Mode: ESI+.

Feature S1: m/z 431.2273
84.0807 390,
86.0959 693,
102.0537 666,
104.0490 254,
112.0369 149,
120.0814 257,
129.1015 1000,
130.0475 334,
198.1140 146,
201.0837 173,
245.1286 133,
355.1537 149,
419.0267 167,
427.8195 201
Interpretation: Small ions: 104.0490 C7H6N+, 102.0537 C4H8NO2+, 86.0959 C5H12N+, 84.0807 C5H10N+. Elutes at 255 s.

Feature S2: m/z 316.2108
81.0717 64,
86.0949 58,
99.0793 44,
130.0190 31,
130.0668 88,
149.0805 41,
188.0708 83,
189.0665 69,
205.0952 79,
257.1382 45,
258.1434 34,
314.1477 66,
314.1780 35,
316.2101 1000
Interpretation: Tentative composition C16H30NO5+. A better scan would help confirm this. Elutes at 256 s.

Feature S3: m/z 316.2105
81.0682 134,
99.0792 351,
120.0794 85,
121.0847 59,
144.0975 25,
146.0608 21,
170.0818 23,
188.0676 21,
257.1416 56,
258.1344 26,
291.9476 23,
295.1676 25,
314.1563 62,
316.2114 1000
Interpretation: Likely formula C16H29NO5 ([M+H]+, ion C16H30NO5+). Elutes at 257 s.
Peaks:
- 81.0682 C6H9+
- 99.0792 C6H11O+
- 120.0794 C8H10N+
- 121.0847 C5H13O3+
- 316.2114 C16H30NO5+ precursor

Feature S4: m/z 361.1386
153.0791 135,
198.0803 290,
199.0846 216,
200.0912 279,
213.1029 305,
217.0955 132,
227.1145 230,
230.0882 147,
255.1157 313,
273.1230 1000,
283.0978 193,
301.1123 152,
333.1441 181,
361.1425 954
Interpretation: Precursor loses CO to 333.1441, C6H10O5 to 199.0846. Elutes at 257 s.

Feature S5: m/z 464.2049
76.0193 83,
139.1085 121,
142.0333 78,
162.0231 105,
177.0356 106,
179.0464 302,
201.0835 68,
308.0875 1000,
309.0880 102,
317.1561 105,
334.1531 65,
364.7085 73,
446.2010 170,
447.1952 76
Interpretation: Tentatively 4-hydroxynonenal glutathione, CCCCCC(O)C(CC=O)SCC(NC(=O)CCC(N)C(=O)O)C(=O)NCC(=O)O or a related isomer (C19H33N3O8S, [M+H]+). Elutes at 260 s.
Peaks:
- 142.0333 C2H8NO6+
- 162.0231 C8H6N2S+•
- 177.0356 C10H9OS+
- 308.0875 C10H18N3O6S+
- 317.1561 C15H25O7+
Chance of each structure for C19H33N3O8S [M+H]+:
- 30% GSHNA, CCCCCC1OC(O)CC1SCC(NC(=O)CCC(N)C(=O)O)C(=O)NCC(=O)O
- 17% 4-hydroxynonenal glutathione, CCCCCC(O)C(CC=O)SCC(NC(=O)CCC(N)C(=O)O)C(=O)NCC(=O)O
- 53% none of these

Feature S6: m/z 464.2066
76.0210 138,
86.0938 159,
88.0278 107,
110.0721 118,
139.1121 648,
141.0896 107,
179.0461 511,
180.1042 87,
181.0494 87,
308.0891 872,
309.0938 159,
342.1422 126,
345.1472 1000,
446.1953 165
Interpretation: Tentatively 4-hydroxynonenal glutathione, CCCCCC(O)C(CC=O)SCC(NC(=O)CCC(N)C(=O)O)C(=O)NCC(=O)O or a related isomer (C19H33N3O8S, [M+H]+). Elutes at 263 s.
Peaks:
- 76.0210 C2H6NS+
- 141.0896 C8H13O2+
- 179.0461 C5H11N2O3S+
- 180.1042 C7H18NO2S+
- 308.0891 C10H18N3O6S+
- 342.1422 C18H20N3O4+
- 446.1953 C19H32N3O7S+ (loss of H2O)
Chance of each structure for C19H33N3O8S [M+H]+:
- 22% 4-hydroxynonenal glutathione, CCCCCC(O)C(CC=O)SCC(NC(=O)CCC(N)C(=O)O)C(=O)NCC(=O)O
- 18% GSHNA, CCCCCC1OC(O)CC1SCC(NC(=O)CCC(N)C(=O)O)C(=O)NCC(=O)O
- 60% none of these

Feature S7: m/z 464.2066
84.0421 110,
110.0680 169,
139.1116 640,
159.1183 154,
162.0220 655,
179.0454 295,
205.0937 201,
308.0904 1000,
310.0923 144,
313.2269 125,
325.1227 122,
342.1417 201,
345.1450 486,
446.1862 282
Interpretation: Tentatively 4-hydroxynonenal glutathione, CCCCCC(O)C(CC=O)SCC(NC(=O)CCC(N)C(=O)O)C(=O)NCC(=O)O or a related isomer (C19H33N3O8S, [M+H]+). Class: Carboxylic acids and derivatives. Elutes at 264 s.
Peaks:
- 139.1116 C9H15O+
- 159.1183 C9H19S+
- 313.2269 C17H33N2OS+
- 342.1417 C18H20N3O4+
- 345.1450 C15H25N2O5S+
Chance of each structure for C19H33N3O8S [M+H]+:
- 32% 4-hydroxynonenal glutathione, CCCCCC(O)C(CC=O)SCC(NC(=O)CCC(N)C(=O)O)C(=O)NCC(=O)O
- 26% GSHNA, CCCCCC1OC(O)CC1SCC(NC(=O)CCC(N)C(=O)O)C(=O)NCC(=O)O
- 42% none of these

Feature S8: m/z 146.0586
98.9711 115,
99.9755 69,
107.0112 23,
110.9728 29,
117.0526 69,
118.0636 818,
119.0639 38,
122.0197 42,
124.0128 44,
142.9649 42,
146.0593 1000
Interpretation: Tentative composition C9H8NO+. A better scan would help confirm this. Elutes at 266 s.
Peaks:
- 118.0636 C8H8N+ (loss of CO)
- 146.0593 C9H8NO+ precursor

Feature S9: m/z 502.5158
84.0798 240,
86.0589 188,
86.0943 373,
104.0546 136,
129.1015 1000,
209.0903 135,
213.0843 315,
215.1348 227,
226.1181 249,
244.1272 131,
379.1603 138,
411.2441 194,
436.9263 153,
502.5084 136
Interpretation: Small ions: 86.0589 C4H8NO+, 84.0798 C5H10N+. Elutes at 267 s.

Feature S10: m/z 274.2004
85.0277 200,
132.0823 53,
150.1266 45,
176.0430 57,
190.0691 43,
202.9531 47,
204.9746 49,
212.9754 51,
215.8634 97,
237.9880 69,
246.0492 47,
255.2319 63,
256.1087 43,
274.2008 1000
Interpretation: Tentative composition C14H28NO4+. Elutes at 273 s.

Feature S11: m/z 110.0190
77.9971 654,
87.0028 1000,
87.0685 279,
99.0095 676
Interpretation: Likely magnesium adduct ion: MgC2H7O2Na+. A better scan would help confirm this. Elutes at 275 s.

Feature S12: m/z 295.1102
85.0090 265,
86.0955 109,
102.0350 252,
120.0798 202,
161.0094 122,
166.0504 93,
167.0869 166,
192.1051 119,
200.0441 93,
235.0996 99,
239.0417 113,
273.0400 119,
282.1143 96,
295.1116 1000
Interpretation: Small ions: 120.0798 C8H10N+, 86.0955 C5H12N+. Elutes at 275 s.

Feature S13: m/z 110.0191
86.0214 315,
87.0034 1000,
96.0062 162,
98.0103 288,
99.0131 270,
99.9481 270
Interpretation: Likely magnesium adduct ion: MgC2H7O2Na+. A better scan would help confirm this. Elutes at 276 s.

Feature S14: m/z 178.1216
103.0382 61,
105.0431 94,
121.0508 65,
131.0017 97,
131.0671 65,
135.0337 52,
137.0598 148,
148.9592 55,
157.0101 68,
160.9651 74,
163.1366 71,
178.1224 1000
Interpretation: Tentative composition C11H16NO+. A better scan would help confirm this. Elutes at 278 s.

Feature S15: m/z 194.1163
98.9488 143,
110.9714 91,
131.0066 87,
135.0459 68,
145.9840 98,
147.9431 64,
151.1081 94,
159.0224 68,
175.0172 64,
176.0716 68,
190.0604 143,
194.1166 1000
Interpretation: Tentative composition C11H16NO2+. A better scan would help confirm this. Elutes at 278 s.

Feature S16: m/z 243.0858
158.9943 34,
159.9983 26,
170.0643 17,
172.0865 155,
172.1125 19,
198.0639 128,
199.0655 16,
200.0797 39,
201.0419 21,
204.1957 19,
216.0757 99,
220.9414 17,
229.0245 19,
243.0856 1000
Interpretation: [M+H]+ of C12H10N4O2; best candidate, uncertain: lumichrome, Cc1cc2nc3[nH]c(=O)[nH]c(=O)c3nc2cc1C. Elutes at 279 s.
Peaks:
- 172.0865 C10H10N3+ (loss of C2HNO2)
- 198.0639 C11H8N3O+ (loss of CH3NO)
- 200.0797 C11H10N3O+ (loss of HNCO)
- 216.0757 C11H10N3O2+ (loss of HCN)
- 243.0856 C12H11N4O2+ precursor
Chance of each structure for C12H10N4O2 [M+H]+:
- 58% lumichrome, Cc1cc2nc3[nH]c(=O)[nH]c(=O)c3nc2cc1C
- 42% none of these

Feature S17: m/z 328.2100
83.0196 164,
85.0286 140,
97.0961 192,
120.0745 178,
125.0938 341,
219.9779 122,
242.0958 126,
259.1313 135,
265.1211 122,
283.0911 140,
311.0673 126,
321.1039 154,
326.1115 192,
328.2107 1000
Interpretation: Tentative composition C17H30NO5+. A better scan would help confirm this. Much of the strong signal is not assigned to this ion. Elutes at 280 s.

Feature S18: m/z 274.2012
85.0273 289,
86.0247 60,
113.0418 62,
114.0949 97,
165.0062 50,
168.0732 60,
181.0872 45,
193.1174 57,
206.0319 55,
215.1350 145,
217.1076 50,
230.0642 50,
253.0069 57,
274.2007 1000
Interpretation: Tentative composition C14H28NO4+. A better scan would help confirm this. Elutes at 281 s.

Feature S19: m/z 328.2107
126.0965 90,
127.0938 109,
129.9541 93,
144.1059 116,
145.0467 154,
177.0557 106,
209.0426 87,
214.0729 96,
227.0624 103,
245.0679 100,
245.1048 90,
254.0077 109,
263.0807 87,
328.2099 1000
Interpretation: Tentative composition C17H30NO5+. A better scan would help confirm this. Elutes at 281 s.

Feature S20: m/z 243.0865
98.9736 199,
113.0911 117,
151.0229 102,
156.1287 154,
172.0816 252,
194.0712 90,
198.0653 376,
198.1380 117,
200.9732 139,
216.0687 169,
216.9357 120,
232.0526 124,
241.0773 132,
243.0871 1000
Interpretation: [M+H]+ of C12H10N4O2; best candidate, uncertain: lumichrome, Cc1cc2nc3[nH]c(=O)[nH]c(=O)c3nc2cc1C. Much of the strong signal is not assigned to this ion. Elutes at 282 s.

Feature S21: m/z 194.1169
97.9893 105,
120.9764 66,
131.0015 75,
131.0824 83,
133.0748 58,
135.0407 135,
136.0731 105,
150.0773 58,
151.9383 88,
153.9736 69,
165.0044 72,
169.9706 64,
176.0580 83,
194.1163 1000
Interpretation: Tentative composition C11H16NO2+. A better scan would help confirm this. Elutes at 283 s.

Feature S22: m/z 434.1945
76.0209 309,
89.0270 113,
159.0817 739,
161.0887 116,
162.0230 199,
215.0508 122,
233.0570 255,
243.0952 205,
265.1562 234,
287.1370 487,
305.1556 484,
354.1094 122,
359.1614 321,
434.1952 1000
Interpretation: Likely formula C18H31N3O7S ([M+H]+, ion C18H32N3O7S+). Class: Carboxylic acids and derivatives. A better scan would help confirm this. Elutes at 285 s.
Peaks:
- 76.0209 C2H6NS+
- 159.0817 C8H15OS+
- 162.0230 C8H6N2S+•
- 215.0508 C13H11OS+
- 243.0952 C10H15N2O5+
- 265.1562 C11H25N2O3S+
- 287.1370 C16H19N2O3+
- 354.1094 C15H20N3O5S+ (loss of C3H12O2)
- 359.1614 C16H27N2O5S+ (loss of C2H5NO2)
- 434.1952 C18H32N3O7S+ precursor
Chance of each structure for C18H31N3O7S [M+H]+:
- 15% CCCCCC(=O)CCSCC(NC(=O)CCC(N)C(=O)O)C(=O)NCC(=O)O (in silico)
- 85% none of these

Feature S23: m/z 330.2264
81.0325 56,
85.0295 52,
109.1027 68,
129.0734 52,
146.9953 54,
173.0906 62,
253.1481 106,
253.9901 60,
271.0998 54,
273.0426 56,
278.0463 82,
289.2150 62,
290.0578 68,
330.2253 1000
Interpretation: Tentative composition C17H32NO5+. A better scan would help confirm this. Elutes at 287 s.

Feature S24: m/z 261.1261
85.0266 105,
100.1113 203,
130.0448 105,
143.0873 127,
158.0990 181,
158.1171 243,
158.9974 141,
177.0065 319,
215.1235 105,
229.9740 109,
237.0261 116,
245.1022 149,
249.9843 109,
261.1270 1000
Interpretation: Tentative composition C11H21N2O3S+. A better scan would help confirm this. Elutes at 287 s.

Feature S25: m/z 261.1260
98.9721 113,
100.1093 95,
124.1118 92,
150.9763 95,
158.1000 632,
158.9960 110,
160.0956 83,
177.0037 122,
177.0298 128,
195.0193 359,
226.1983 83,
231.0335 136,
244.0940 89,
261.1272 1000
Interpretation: Small ions: 124.1118 C8H14N+. Elutes at 288 s.

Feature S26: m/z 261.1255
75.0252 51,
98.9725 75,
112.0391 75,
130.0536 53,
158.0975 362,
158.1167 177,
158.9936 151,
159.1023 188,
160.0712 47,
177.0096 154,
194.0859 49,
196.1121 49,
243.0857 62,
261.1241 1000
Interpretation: Tentative composition C11H21N2O3S+. A better scan would help confirm this. Elutes at 289 s.
Peaks:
- 75.0252 C3H7S+
- 112.0391 C5H6NO2+
- 158.0975 C8H16NS+
- 158.1167 C8H16NO2+
- 159.1023 C11H13N+•
- 194.0859 C10H14N2S+•
- 261.1241 C11H21N2O3S+ precursor

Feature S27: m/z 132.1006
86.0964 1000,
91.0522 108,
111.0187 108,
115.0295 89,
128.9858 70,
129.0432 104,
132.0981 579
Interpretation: Small ions: 86.0964 C5H12N+. Tentative formulas, best first: C6H14NO2+ 0.30. Elutes at 290 s.

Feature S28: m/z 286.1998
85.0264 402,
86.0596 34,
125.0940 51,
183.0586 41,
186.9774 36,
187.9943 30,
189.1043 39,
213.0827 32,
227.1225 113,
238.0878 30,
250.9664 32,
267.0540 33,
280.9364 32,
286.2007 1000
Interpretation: Composition C15H28NO4+; not identified further. Elutes at 296 s.

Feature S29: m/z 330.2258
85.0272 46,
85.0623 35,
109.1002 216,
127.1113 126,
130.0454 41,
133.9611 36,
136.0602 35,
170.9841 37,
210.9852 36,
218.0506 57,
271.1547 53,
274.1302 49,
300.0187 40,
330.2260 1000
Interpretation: Composition C17H32NO5+; not identified further. A better scan would help confirm this. Elutes at 296 s.

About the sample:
Organism or sample type: Mus musculus
Acquired on: maXis
Study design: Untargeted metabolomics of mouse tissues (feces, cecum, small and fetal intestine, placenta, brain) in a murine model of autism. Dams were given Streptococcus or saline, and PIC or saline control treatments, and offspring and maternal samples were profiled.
Project: CalTech murine model autism study
Keywords: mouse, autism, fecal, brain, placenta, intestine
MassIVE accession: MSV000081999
